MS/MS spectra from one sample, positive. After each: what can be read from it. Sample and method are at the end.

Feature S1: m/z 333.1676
80.9477 -- 4
81.0702 -- 4 = C6H9+
89.0599 -- 18
93.0701 -- 10 = C7H9+
98.9843 -- 61
100.9886 -- 4
145.1225 -- 6 = C8H17O2+
176.9894 -- 5
223.0939 -- 5 = C10H16NaO4+
234.1936 -- 6
277.1068 -- 5
287.1994 -- 4
315.1971 -- 10
333.1676 -- 100 = precursor
Annotation: Likely formula C17H26O5 ([M+Na]+, ion C17H26NaO5+). It comes off at 9.4 min.

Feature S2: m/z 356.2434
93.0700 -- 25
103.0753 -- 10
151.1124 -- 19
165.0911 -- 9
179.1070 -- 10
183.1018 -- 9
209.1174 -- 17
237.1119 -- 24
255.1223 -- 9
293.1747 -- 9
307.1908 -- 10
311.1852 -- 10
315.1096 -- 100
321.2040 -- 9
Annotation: Likely formula C19H30O5 ([M+NH4]+, ion C19H34NO5+). Some main peaks are unassigned, so the spectrum may be mixed. It comes off at 9.4 min.

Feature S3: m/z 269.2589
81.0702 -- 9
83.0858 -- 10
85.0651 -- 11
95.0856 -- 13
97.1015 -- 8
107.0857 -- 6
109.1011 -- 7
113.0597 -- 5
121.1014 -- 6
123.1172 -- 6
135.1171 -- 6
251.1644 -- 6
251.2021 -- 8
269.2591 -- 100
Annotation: Tentative formulas, best first: C16H33N2O+ (73% of fragment height). Fragments with one fitting formula: 123.1172 C9H15+, 109.1011 C8H13+, 97.1015 C7H13+, 95.0856 C7H11+, 85.0651 C5H9O+, 83.0858 C6H11+, 81.0702 C6H9+. It comes off at 9.5 min.

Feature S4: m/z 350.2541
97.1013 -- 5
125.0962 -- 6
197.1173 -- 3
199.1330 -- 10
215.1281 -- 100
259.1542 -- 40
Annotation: Ion formula C17H36NO6+; adduct and structure open. Some main peaks are unassigned, so the spectrum may be mixed. It comes off at 9.5 min.

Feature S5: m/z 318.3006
85.0649 -- 3
95.0857 -- 5 = C7H11+
111.0443 -- 4
113.0598 -- 100 = C6H9O2+
149.0963 -- 7
177.0911 -- 7
181.1229 -- 4
209.1174 -- 7
209.1528 -- 4
237.1124 -- 7
241.1439 -- 4
269.1390 -- 8
270.2794 -- 14 = C17H36NO+
318.3012 -- 42 = precursor
Annotation: Ion formula probably C18H40NO3+. It comes off at 9.6 min.

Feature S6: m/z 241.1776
81.0702 -- 12 = C6H9+
93.0701 -- 7 = C7H9+
95.0857 -- 21 = C7H11+
107.0855 -- 14 = C8H11+
109.1013 -- 11 = C8H13+
113.0961 -- 12 = C7H13O+
121.1010 -- 11 = C9H13+
123.0805 -- 7 = C8H11O+
135.1171 -- 15 = C10H15+
199.1123 -- 7
209.1542 -- 9 = C13H21O2+
223.1125 -- 13
223.1700 -- 10 = C14H23O2+
241.1799 -- 100 = precursor
Annotation: Ion formula probably C14H25O3+. It comes off at 9.6 min.

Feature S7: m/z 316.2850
81.0702 -- 46 = C6H9+
83.0858 -- 27 = C6H11+
88.0760 -- 33
95.0857 -- 39 = C7H11+
97.1014 -- 35 = C7H13+
106.0863 -- 83
109.1013 -- 32 = C8H13+
116.0707 -- 30
139.0755 -- 72 = C8H11O2+
165.0702 -- 100
245.2271 -- 22 = C18H29+
263.2376 -- 28 = C18H31O+
298.2747 -- 21 = C18H36NO2+
316.2880 -- 46 = precursor
Annotation: Ion formula C18H38NO3+; adduct and structure open. It comes off at 9.6 min.

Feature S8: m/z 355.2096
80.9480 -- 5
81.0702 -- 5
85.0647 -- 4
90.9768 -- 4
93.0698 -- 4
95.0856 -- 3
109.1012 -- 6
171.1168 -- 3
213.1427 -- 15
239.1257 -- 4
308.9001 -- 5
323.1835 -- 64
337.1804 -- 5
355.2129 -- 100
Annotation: Losses from the precursor: CH4O to 323.1835. Fragments with one fitting formula: 109.1012 C8H13+, 93.0698 C7H9+, 85.0647 C5H9O+, 81.0702 C6H9+. It comes off at 9.7 min.

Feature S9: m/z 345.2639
81.0701 -- 40 = C6H9+
85.1014 -- 29 = C6H13+
93.0700 -- 32 = C7H9+
95.0857 -- 42 = C7H11+
101.0599 -- 29 = C5H9O2+
111.0442 -- 37 = C6H7O2+
113.0963 -- 33 = C7H13O+
121.1012 -- 64 = C9H13+
139.1118 -- 49 = C9H15O+
183.1381 -- 30 = C11H19O2+
217.1436 -- 28 = C11H21O4+
277.2167 -- 100 = C18H29O2+
295.2273 -- 47 = C18H31O3+
309.2427 -- 57 = C19H33O3+
Annotation: Tentatively the lipid FA 18:1;O3 methyl ester (C19H36O5, [M+H]+). It comes off at 9.7 min.

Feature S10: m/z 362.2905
81.0701 -- 18 = C6H9+
85.1014 -- 42 = C6H13+
95.0856 -- 26 = C7H11+
113.0962 -- 45 = C7H13O+
121.1013 -- 30 = C9H13+
125.0962 -- 19 = C8H13O+
139.1118 -- 31 = C9H15O+
165.1276 -- 19 = C11H17O+
183.1381 -- 17 = C11H19O2+
185.1175 -- 27 = C10H17O3+
217.1436 -- 18 = C11H21O4+
277.2166 -- 98 = C18H29O2+
295.2271 -- 100 = C18H31O3+
309.2427 -- 81 = C19H33O3+
Annotation: Tentatively the lipid FA 18:1;O3 methyl ester (C19H36O5, [M+NH4]+). It comes off at 9.7 min.

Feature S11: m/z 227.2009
83.0858 -- 20 = C6H11+
90.9768 -- 27
95.0857 -- 54 = C7H11+
100.1122 -- 100
107.0857 -- 24 = C8H11+
109.1014 -- 54 = C8H13+
121.1013 -- 39 = C9H13+
123.1169 -- 25 = C9H15+
135.1169 -- 34
149.1327 -- 36 = C11H17+
151.1483 -- 54 = C11H19+
186.1854 -- 31
191.1796 -- 50 = C14H23+
209.1656 -- 31
Annotation: Likely formula C14H26O2 ([M+H]+, ion C14H27O2+). It comes off at 9.8 min.

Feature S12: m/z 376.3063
83.0858 -- 15 = C6H11+
89.0599 -- 15
93.0700 -- 12 = C7H9+
95.0856 -- 22 = C7H11+
107.0857 -- 25 = C8H11+
109.1014 -- 15 = C8H13+
121.1013 -- 22 = C9H13+
125.0961 -- 6 = C8H13O+
133.0860 -- 8
135.1170 -- 100 = C10H15+
149.1328 -- 11 = C11H17+
151.0966 -- 29 = C6H15O4+
153.1280 -- 12 = C10H17O+
191.1796 -- 28 = C14H23+
Annotation: Likely formula C20H38O5 ([M+NH4]+, ion C20H42NO5+). It comes off at 9.8 min.

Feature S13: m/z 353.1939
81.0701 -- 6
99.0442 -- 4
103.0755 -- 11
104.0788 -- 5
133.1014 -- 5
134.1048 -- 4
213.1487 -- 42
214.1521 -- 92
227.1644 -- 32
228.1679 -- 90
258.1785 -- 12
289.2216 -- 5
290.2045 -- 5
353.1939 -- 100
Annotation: Ion formula C17H30NaO6+; adduct and structure open. This ion alone may not settle the call. It comes off at 9.9 min.

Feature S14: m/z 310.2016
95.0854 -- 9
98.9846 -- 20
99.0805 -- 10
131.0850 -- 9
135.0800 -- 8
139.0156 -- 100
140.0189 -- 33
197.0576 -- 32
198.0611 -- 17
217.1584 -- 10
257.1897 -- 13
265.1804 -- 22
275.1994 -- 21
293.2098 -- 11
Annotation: Ion formula C17H28NO4+; adduct and structure open. This scan alone may not settle the call. Some main peaks are unassigned, so the spectrum may be mixed. It comes off at 9.9 min.

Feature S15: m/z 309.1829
95.0858 -- 3
98.9843 -- 17 = H4O4P+
99.0806 -- 5 = C6H11O+
107.0856 -- 3
131.0856 -- 5 = C10H11+
133.0651 -- 5 = C9H9O+
139.0156 -- 100 = C3H8O4P+
197.0575 -- 35 = C6H14O5P+
Annotation: Ion formula probably C14H30O5P+. It comes off at 9.9 min.

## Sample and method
Source given for the study: environmental samples
MS platform: Q Exactive
Setting: coral reef
Material: reef water dissolved organic matter
Title: Moorea2021 Diel PearlJam Recharge
Accession: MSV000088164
